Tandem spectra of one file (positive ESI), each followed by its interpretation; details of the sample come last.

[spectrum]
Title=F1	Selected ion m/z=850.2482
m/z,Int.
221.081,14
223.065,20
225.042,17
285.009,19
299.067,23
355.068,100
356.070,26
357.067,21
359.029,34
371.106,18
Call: Reads as siloxane background ion. (p = 0.95). It comes off at 9.5 min.

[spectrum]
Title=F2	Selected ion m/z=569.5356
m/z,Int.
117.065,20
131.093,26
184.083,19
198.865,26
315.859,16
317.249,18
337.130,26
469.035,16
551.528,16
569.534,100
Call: Precursor loses H2O to 551.528. By mass alone: 117.065 C4H9N2O2+. It comes off at 7.7 min.

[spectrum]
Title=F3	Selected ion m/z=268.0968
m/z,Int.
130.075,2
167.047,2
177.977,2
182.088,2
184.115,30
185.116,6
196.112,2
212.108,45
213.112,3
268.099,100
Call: Composition C16H14NO3+; not identified further. Likely class: Coumarins and derivatives. A better scan would help confirm this. (p = 0.98). It comes off at 4.8 min.
Chance of each structure: 0.30 Coumarin 343, O=C(O)c1cc2cc3c4c(c2oc1=O)CCCN4CCC3 as [M+H-H2O]+ | 0.03 Cc1cc(=O)oc2c1c(=O)n1c3c(cccc23)CCC1 as [M+H]+ | 0.67 other
Annotated peaks: 196.112 = C14H14N+ loss of C2O3 | 212.108 = C14H14NO+ loss of C2O2 | 268.099 = precursor

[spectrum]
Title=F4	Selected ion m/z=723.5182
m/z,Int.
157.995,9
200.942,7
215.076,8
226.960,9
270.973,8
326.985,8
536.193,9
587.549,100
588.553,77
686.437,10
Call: Best ion formula, uncertain: C38H76O10P+. This ion alone may not settle the call. (p = 0.52). It comes off at 11.5 min.
Annotated peaks: 200.942 = C2H2O9P+ | 226.960 = C4H4O9P+

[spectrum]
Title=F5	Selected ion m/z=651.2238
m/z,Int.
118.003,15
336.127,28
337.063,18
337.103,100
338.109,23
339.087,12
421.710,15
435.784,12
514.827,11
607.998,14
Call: [2M+Na]+ of C18H18O5; best candidate, uncertain: Diethylene glycol dibenzoate, O=C(OCCOCCOC(=O)c1ccccc1)c1ccccc1. This ion alone may not settle the call. (p = 0.65). It comes off at 5.6 min.
Annotated peaks: 339.087 = C19H15O6+

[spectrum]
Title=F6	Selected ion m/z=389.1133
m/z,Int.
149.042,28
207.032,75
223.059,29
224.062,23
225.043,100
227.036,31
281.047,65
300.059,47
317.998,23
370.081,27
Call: Best ion formula, uncertain: C20H16F3N2O3+. A better scan would help confirm this. (p = 0.72). It comes off at 6.5 min.
Chance of each structure for C20H17F3N2O4 [M+H-H2O]+: 0.12 floctafenine, O=C(OCC(O)CO)c1ccccc1Nc1ccnc2c(C(F)(F)F)cccc12 | 0.88 other
Annotated peaks: 149.042 = C6H7F2O2+ | 223.059 = C9H10F3O3+

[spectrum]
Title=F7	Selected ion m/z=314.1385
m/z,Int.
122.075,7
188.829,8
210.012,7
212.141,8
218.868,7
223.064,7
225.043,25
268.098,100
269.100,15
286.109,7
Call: [M+H]+ of C18H19NO4; best candidate, uncertain: Coumarin 314, CCOC(=O)c1cc2cc3c4c(c2oc1=O)CCCN4CCC3. A better scan would help confirm this. (p = 0.62). It comes off at 5.7 min.
Chance of each structure for C18H19NO4 [M+H]+: 0.62 Coumarin 314, CCOC(=O)c1cc2cc3c4c(c2oc1=O)CCCN4CCC3 | 0.38 other
Annotated peaks: 212.141 = C15H18N+ | 268.098 = C16H14NO3+ loss of C2H6O | 286.109 = C16H16NO4+ loss of C2H4

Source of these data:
Instrument: maXis
Study design: Fungus garden extracts from Trachymyrmex septentrionalis ant colonies were profiled by LC-MS/MS to test an ion identity networking workflow. The design is observational across colonies, with methanol blanks and a standard mix.
This injection: run type: standard; method: reverse phase C18, ESI positive, maXis Q-TOF; material: standard mix
Title: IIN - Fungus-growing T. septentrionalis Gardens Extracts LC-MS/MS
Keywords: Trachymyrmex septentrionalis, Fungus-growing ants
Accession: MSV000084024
